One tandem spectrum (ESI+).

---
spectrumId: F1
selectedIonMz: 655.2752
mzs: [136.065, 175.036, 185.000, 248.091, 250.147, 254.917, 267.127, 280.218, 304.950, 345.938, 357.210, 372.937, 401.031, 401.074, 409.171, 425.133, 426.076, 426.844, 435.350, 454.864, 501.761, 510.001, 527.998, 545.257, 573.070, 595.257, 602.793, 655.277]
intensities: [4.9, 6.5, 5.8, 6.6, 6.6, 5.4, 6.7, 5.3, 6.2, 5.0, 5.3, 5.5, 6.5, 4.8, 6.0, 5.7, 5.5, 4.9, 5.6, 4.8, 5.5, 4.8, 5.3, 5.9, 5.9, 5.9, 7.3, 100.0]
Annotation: Best ion formula, uncertain: C36H39N4O8+. Retention time: 313 s.

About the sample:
Source given for the study: Homo sapiens
Acquired on: maXis
Preparation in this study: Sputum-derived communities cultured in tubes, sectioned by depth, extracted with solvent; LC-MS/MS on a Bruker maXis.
Sample metadata: treatment: untreated; material: sputum culture section
Title: 3D WinCF Tubes
